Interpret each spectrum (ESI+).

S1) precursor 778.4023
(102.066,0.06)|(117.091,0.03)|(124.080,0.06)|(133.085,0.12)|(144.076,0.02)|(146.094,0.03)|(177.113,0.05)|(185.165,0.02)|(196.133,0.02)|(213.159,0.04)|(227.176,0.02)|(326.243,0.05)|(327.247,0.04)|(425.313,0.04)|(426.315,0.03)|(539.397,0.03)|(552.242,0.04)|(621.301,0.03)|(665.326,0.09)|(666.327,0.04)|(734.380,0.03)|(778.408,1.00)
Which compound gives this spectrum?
[M+Na]+ of C38H57N7O9; a weak lead is CCC(C)C1NC(=O)C(C(C)C)NC(=O)C(C(C)O)NC(=O)C(Cc2c[nH]c3ccccc23)NC(=O)C(NC(C)=O)C(C)OC(=O)C(CC(C)C)NC1=O or something close to it. Another ion of the same compound would help confirm this. Estimated probability 0.50. tR 8.2 min.
Peak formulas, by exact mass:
102.066: C3H8N3O+
117.091: C6H13O2+
185.165: C10H21N2O+
196.133: C11H18NO2+
778.408: C38H57N7NaO9+ (precursor)

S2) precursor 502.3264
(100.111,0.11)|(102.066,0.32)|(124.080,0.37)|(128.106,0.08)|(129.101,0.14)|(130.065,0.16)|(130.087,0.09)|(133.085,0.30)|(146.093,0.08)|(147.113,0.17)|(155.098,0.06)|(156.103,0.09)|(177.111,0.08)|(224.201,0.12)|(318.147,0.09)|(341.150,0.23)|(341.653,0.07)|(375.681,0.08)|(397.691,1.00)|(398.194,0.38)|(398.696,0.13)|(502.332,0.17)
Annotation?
Ion formula probably C25H48N3O5S+. A better scan would help confirm this. Some main peaks are unassigned, so the spectrum may be mixed. tR 8.1 min.

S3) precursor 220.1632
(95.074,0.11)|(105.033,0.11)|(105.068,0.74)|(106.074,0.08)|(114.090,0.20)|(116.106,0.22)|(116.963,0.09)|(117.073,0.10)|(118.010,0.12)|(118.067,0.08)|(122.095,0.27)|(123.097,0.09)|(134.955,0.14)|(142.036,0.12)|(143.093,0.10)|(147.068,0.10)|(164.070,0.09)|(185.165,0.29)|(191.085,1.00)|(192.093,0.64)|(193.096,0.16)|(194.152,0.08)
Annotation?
Unknown. tR 7.9 min.

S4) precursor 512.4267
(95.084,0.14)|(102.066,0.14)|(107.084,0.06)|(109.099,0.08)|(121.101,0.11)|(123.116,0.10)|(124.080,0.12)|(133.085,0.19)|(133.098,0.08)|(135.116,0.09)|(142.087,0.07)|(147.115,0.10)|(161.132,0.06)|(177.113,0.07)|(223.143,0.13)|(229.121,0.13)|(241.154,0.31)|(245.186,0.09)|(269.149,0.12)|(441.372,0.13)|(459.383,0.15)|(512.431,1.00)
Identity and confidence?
Candidate ion formulas, none certain: C30H58NO5+, score 0.73. Under C30H58NO5+: assigned ions: 459.383 C30H51O3+, 441.372 C30H49O2+, 245.186 C17H25O+, 241.154 C17H21O+, 229.121 C15H17O2+, 161.132 C12H17+, 147.115 C11H15+, 135.116 C10H15+, 133.098 C10H13+, 123.116 C9H15+, 121.101 C9H13+, 109.099 C8H13+, 107.084 C8H11+, 95.084 C7H11+. tR 8.0 min.

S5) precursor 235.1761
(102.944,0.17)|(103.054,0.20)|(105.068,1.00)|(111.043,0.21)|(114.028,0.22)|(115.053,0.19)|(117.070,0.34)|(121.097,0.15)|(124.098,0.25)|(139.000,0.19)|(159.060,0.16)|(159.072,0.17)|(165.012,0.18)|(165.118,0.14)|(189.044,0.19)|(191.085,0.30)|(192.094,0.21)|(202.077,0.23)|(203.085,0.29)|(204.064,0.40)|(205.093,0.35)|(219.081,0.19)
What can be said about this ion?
Unassigned. tR 7.9 min.

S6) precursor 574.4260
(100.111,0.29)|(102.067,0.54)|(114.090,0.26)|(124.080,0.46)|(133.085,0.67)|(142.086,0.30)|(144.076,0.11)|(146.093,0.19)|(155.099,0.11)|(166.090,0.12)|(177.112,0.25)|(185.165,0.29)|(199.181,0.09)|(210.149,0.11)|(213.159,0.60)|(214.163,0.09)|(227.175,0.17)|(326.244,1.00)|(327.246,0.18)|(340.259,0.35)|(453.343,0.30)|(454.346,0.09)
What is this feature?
C32H56N5O4+; most likely C32H55N5O4 as [M+H]+. No structure assigned. Likely class: Carboxylic acids and derivatives. A better scan would help confirm this. Estimated probability 0.88. tR 7.8 min.
Peak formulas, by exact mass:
100.111: C6H14N+
102.067: C3H8N3O+
114.090: C6H12NO+
142.086: C7H12NO2+
144.076: C5H10N3O2+
185.165: C10H21N2O+
199.181: C11H23N2O+
210.149: C12H20NO2+
213.159: C11H21N2O2+
227.175: C12H23N2O2+
Ranked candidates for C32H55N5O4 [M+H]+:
CC(C)C(NC(=O)C(C(C)C)N(C)C)C(=O)N(C)C(C(=O)N(C)C(C(=O)NCCc1ccccc1)C(C)C)C(C)C (in silico), p=0.11
Rhabdopeptide 2, CNC(C(=O)N(C)C(CC(C)C)C(=O)NC(C(=O)N(C)C(C(=O)NCCc1ccccc1)C(C)C)C(C)C)C(C)C, p=0.10
Rhabdopeptide 1, CNC(CC(C)C)C(=O)N(C)C(C(=O)NC(C(=O)N(C)C(C(=O)NCCc1ccccc1)C(C)C)C(C)C)C(C)C, p=0.08
CNC(CC(C)C)C(=O)NC(C(=O)N(C)C(C(=O)N(C)C(C(=O)NCCc1ccccc1)C(C)C)C(C)C)C(C)C, p=0.07
not listed, p=0.64

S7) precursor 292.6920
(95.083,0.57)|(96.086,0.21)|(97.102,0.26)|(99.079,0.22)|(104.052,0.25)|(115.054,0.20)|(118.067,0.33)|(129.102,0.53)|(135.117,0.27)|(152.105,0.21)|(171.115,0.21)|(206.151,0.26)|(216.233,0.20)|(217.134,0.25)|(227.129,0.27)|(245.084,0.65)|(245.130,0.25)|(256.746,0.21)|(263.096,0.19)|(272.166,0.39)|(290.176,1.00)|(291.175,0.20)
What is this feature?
No confident match or formula. tR 8.1 min.

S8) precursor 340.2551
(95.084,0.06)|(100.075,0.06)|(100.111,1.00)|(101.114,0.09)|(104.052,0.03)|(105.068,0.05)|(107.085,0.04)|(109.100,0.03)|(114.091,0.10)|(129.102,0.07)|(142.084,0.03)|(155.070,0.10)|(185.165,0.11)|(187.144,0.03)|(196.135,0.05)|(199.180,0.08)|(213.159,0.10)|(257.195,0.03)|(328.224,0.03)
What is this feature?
Fragments with one fitting formula: 100.111 C6H14N+. Candidate ion formulas, none certain: C18H34N3O3+, score 0.10. tR 7.6 min.

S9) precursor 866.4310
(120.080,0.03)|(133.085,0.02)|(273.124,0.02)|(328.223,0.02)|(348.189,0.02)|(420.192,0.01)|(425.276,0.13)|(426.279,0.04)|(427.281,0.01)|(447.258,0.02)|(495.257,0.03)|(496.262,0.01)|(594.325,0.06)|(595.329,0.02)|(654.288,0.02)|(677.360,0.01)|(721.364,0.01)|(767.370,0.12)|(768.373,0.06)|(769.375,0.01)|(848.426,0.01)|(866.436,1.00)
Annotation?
Ion formula probably C45H61N7NaO9+. Another ion of the same compound would help confirm this. Estimated probability 0.72. tR 8.3 min.
Peak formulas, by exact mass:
120.080: C8H10N+
848.426: C45H59N7NaO8+ loss of H2O
866.436: C45H61N7NaO9+ (precursor)

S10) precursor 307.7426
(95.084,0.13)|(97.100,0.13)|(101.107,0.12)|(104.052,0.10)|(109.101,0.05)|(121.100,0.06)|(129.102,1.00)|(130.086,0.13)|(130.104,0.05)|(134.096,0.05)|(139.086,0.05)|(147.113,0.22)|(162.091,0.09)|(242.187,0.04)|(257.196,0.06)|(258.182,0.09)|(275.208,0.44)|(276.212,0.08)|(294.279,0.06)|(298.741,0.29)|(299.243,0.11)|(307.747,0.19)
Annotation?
Fragments with one fitting formula: 101.107 C5H13N2+, 97.100 C7H13+. tR 7.7 min.

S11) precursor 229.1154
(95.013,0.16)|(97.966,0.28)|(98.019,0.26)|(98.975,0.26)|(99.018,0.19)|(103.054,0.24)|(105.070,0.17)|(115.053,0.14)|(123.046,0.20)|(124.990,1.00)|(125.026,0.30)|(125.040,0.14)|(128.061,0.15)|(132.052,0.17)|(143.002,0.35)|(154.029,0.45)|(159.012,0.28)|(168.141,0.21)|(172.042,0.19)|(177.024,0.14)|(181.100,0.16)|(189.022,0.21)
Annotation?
No annotation. tR 8.1 min.

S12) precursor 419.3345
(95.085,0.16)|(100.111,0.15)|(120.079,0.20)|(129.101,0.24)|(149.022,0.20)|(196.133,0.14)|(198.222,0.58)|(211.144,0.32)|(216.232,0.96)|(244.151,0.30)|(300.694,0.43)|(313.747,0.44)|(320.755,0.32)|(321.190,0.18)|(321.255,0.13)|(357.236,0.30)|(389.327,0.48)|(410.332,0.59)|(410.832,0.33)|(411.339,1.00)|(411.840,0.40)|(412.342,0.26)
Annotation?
Neutral losses: CH2O to 389.327. Fragments with one fitting formula: 100.111 C6H14N+. tR 8.0 min.

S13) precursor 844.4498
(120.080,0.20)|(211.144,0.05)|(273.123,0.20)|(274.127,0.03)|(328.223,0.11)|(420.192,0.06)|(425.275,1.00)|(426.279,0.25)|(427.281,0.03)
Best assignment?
Ion formula probably C45H62N7O9+. Estimated probability 0.78. tR 8.3 min.
Peak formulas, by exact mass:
120.080: C8H10N+
211.144: C11H19N2O2+

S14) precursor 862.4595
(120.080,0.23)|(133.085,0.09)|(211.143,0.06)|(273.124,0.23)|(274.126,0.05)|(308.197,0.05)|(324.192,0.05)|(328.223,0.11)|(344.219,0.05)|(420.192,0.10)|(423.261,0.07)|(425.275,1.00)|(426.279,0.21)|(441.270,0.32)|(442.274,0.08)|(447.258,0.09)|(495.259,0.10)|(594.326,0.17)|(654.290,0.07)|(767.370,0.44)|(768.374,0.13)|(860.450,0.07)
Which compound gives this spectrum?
Ion formula probably C45H64N7O10+. Another ion of the same compound would help confirm this. Estimated probability 0.50. tR 8.3 min.
Peak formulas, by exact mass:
120.080: C8H10N+
211.143: C11H19N2O2+
767.370: C42H51N6O8+ loss of C3H13NO2

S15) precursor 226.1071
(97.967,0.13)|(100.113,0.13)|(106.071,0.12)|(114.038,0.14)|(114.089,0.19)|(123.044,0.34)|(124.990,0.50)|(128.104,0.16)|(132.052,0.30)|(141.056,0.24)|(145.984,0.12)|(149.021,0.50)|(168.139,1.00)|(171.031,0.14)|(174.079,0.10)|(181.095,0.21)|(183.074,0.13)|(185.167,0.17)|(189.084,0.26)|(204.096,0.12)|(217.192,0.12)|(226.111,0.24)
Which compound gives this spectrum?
Fragments with one fitting formula: 100.113 C6H14N+. tR 8.1 min.

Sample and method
Source: Photorhabdus or Xenorhabdus
Acquired on: impact
Preparation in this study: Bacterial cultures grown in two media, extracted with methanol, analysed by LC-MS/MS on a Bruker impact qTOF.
Extract: methanol
Method: Bruker impact qTOF LC-MS/MS
Material: bacterial culture extract
Study: PhotoXeno Thai screen
